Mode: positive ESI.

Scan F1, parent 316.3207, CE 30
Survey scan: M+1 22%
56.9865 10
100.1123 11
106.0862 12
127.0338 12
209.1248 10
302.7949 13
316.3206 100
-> Ion formula probably C19H42NO2+. RT = 1.6 min

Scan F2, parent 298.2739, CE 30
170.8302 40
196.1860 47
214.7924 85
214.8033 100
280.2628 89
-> Ion formula probably C18H36NO2+. The spectrum may be mixed. RT = 1.6 min

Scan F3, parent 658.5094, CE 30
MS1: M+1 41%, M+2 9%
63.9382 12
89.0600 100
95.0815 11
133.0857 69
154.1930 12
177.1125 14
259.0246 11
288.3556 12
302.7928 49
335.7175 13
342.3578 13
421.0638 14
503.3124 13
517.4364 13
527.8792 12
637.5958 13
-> Likely formula C33H68O11 ([M+NH4]+, ion C33H72NO11+). RT = 1.6 min

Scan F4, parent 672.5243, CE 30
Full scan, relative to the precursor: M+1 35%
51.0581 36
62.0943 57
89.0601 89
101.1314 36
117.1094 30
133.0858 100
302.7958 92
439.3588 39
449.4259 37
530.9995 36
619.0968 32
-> Ion formula probably C34H74NO11+. RT = 1.6 min

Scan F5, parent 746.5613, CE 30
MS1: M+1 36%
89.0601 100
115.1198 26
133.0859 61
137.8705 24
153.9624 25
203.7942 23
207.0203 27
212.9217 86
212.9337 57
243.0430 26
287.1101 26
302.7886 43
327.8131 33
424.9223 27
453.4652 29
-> Unknown. RT = 1.6 min

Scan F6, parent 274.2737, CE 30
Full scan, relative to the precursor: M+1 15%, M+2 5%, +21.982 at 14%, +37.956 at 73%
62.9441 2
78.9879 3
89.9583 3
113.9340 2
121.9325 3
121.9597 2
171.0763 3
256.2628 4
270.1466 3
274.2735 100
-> Ion formula probably C16H36NO2+. RT = 1.6 min

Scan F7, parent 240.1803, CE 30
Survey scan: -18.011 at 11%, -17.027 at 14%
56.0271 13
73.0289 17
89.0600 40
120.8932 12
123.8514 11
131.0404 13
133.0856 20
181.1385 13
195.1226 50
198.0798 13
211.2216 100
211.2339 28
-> Ion formula probably C10H26NO5+. This spectrum alone may not be enough to confirm it. Some main peaks are unassigned, so the spectrum may be mixed. RT = 1.6 min

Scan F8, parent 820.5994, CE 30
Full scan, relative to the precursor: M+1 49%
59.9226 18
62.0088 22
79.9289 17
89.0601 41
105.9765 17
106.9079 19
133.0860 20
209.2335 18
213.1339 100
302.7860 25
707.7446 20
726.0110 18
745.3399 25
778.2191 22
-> Not annotated. RT = 1.7 min

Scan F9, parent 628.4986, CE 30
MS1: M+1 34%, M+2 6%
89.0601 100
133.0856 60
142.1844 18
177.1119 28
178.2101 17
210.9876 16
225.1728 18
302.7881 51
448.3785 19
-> [M+NH4]+ of C32H66O10; a weak lead is CCCCCCCCCCCCCCOCCOCCOCCOCCOCCOCCOCCOCCOCCO or something close to it. Likely class: Organooxygen compounds. RT = 1.6 min.
Peak assignments: 89.0601 C4H9O2+; 133.0856 C6H13O3+; 177.1119 C8H17O4+
Chance of each structure for C32H66O10 [M+NH4]+: CCCCCCCCCCCCCCOCCOCCOCCOCCOCCOCCOCCOCCOCCO, p=0.59; something else, p=0.41

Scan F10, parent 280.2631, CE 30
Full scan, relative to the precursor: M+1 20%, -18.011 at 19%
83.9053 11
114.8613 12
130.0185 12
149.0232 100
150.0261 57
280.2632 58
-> Ion formula probably C18H34NO+. Another ion of the same compound would help confirm this. Some main peaks are unassigned, so the spectrum may be mixed. RT = 1.6 min

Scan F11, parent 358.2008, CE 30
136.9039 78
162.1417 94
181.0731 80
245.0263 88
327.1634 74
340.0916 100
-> Ion formula probably C21H28NO4+. Some main peaks are unassigned, so the spectrum may be mixed. The spectrum may be mixed. RT = 1.6 min

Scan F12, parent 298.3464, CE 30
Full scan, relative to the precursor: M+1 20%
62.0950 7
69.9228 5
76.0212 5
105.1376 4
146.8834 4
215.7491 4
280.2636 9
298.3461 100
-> Ion formula probably C20H44N+. RT = 1.6 min

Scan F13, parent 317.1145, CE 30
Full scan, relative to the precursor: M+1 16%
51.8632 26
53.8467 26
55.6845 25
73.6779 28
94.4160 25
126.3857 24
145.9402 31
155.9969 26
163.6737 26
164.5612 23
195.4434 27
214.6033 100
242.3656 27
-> Composition C16H22KO4+; not identified further. Another ion of the same compound would help confirm this. Some main peaks are unassigned, so the spectrum may be mixed. RT = 1.6 min

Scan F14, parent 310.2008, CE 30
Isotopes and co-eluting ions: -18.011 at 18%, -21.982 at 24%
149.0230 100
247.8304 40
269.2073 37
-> Ion formula probably C17H28NO4+. Likely class: Benzene and substituted derivatives. RT = 1.6 min.
Peak assignments: 149.0230 C8H5O3+

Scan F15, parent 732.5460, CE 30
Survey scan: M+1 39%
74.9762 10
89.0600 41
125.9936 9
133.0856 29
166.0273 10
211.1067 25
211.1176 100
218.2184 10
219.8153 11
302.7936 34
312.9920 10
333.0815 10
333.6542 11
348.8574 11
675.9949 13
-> Ion formula probably C36H78NO13+. RT = 1.6 min.
Peak assignments: 89.0600 C4H9O2+; 133.0856 C6H13O3+; 166.0273 C8H6O4+•; 211.1176 C8H19O6+
Chance of each structure for C36H74O13 [M+NH4]+: CCCCCCCCCCCCOCCOCCOCCOCCOCCOCCOCCOCCOCCOCCOCCOCCO, p=0.37; something else, p=0.63

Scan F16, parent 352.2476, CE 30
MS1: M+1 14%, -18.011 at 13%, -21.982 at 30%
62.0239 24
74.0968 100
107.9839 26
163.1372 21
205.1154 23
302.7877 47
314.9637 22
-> Ion formula probably C20H34NO4+. This scan alone may not settle the call. RT = 1.5 min.
Peak assignments: 62.0239 CH4NO2+; 74.0968 C4H12N+

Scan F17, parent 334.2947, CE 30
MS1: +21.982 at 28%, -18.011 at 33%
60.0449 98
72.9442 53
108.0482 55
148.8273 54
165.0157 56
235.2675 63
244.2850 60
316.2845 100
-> Composition C18H40NO4+; not identified further. Some main peaks are unassigned, so the spectrum may be mixed. RT = 1.6 min

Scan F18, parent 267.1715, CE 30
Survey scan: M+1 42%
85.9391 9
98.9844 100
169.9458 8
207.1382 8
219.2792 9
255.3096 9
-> Unassigned. RT = 1.5 min

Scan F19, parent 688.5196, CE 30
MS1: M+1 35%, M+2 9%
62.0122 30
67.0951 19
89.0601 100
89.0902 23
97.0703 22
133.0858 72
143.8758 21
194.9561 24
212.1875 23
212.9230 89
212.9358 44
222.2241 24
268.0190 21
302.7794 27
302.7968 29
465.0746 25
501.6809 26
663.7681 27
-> Unassigned. RT = 1.6 min

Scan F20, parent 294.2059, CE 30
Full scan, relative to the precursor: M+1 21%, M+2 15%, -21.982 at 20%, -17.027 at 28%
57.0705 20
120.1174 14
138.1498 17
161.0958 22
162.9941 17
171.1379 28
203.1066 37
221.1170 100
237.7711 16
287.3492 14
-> Ion formula probably C17H28NO3+. This spectrum alone may not be enough to confirm it. RT = 1.5 min.
Peak assignments: 57.0705 C4H9+; 161.0958 C11H13O+; 171.1379 C10H19O2+; 221.1170 C13H17O3+ (loss of C4H11N)

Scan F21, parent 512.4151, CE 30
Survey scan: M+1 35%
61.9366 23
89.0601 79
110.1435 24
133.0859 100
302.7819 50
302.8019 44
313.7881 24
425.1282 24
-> Ion formula probably C26H58NO8+. Some main peaks are unassigned, so the spectrum may be mixed. RT = 1.6 min

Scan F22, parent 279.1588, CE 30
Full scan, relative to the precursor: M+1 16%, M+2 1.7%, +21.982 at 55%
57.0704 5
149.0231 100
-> [M+H]+ of C16H22O4; a weak lead is Diisobutyl phthalate, CC(C)COC(=O)c1ccccc1C(=O)OCC(C)C or something close to it. Likely class: Benzene and substituted derivatives. RT = 1.7 min.
Peak assignments: 57.0704 C4H9+; 149.0231 C8H5O3+
Chance of each structure for C16H22O4 [M+H]+: Dibutyl phthalate, CCCCOC(=O)c1ccccc1C(=O)OCCCC, p=0.30; Diisobutyl phthalate, CC(C)COC(=O)c1ccccc1C(=O)OCC(C)C, p=0.12; something else, p=0.58

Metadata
Acquired on: Thermo Q Exactive HF-X Orbitrap
Preparation in this study: Cells treated 24 h, MTBE/methanol lipid extraction with SPLASH LIPIDOMIX internal standard; reversed phase C30 LC, Q Exactive HF-X, polarity switching, MS 200-1400 m/z.
This injection: run type: pooled QC; method: data-dependent MS2, positive mode; chromatography: Reversed phase; Thermo Accucore C30 (150 x 2.1mm,2.6um); material: Hep3B Cells
Title: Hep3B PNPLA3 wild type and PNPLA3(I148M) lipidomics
